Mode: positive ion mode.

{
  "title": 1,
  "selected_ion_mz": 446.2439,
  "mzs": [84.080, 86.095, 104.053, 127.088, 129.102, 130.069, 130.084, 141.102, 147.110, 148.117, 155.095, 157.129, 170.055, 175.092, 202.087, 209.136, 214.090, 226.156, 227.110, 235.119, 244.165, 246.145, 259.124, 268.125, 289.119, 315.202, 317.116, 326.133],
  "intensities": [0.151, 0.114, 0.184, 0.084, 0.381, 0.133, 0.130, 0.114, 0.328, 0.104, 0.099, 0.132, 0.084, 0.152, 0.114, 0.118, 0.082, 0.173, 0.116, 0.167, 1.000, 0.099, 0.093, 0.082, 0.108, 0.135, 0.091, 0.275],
  "label": ["C5H10N+", "C5H12N+", "C4H10NS+", "", "C6H13N2O+", "C6H12NS+", "", "C7H13N2O+", "", "", "", "", "C6H8N3O3+", "", "C12H12NO2+", "C13H21S+", "C10H16NO2S+", "", "C12H19O2S+", "C11H15N4O2+", "C11H22N3O3+", "C10H20N3O4+", "", "", "", "C14H27N4O4+", "C13H21N2O5S+", ""]
}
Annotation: Likely formula C19H35N5O5S ([M+H]+, ion C19H36N5O5S+). This scan alone may not settle the call. Elutes at 0.5 min.
Structure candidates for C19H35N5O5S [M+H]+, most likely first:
CSCCC(N)C(=O)NC(C)C(=O)N1CCCC1C(=O)NC(CCCCN)C(=O)O (in silico) 0.19
not listed 0.81

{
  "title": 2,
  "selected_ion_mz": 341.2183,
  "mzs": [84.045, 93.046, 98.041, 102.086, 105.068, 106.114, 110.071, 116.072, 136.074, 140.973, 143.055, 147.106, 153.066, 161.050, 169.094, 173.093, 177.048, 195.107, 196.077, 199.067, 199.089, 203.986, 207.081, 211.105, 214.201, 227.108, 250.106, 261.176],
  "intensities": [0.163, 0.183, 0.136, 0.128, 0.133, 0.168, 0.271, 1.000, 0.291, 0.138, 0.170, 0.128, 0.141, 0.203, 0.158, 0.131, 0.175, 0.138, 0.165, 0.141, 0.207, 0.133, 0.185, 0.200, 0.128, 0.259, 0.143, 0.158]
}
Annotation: Low-mass fragments fit 84.045 C4H6NO+. Elutes at 1.3 min.

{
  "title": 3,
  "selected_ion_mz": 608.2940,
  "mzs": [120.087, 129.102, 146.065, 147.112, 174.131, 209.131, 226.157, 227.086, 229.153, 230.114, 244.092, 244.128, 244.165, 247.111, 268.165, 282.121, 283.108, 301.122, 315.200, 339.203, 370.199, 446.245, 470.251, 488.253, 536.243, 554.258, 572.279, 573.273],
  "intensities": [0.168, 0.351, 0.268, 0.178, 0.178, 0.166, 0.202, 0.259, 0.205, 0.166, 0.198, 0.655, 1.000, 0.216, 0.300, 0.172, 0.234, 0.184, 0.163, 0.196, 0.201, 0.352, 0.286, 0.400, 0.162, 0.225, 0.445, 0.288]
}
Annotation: Neutral losses: 3 H2O to 554.258. Low-mass fragments fit 147.112 C6H15N2O2+. Elutes at 2.7 min.

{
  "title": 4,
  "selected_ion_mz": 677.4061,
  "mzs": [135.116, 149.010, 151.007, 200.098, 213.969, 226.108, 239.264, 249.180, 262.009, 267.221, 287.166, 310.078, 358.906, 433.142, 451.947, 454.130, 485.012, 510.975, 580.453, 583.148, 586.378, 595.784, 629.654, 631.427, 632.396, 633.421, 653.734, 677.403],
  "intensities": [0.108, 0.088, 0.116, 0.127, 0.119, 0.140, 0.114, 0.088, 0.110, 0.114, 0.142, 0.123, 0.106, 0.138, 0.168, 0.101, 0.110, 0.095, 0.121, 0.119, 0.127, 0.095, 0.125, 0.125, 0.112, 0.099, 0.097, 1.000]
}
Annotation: Best ion formula, uncertain: C34H61O13+. This scan alone may not settle the call. Much of the strong signal is not assigned to this ion. Elutes at 7.1 min.

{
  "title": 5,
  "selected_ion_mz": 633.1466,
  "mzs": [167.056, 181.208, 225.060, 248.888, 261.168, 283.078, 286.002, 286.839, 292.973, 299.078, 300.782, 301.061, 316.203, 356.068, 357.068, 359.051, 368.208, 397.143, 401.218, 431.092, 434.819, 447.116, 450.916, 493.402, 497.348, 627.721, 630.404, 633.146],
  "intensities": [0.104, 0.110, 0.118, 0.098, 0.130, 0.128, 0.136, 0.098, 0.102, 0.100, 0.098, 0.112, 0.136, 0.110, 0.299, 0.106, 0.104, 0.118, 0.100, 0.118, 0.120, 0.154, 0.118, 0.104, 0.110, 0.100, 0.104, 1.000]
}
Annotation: Best ion formula, uncertain: C27H30NaO16+. Another ion of the same compound would help confirm this. Elutes at 9.5 min.

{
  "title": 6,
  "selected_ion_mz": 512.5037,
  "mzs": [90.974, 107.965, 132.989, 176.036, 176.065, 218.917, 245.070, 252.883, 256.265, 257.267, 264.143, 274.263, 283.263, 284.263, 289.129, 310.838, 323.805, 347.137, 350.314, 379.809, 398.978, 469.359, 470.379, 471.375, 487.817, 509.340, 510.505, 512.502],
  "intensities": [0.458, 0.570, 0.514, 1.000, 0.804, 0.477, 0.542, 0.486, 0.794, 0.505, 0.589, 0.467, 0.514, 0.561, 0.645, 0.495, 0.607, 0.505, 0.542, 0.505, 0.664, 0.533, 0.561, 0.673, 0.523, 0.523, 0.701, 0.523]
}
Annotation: Best ion formula, uncertain: C32H66NO3+. Much of the strong signal is not assigned to this ion. Elutes at 12.0 min.

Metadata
MS platform: maXis
Sample metadata: run type: blank
Data set: CF Strains Todd Hewitt Agar
Keywords: Cystic fibrosis, bacterial isolates
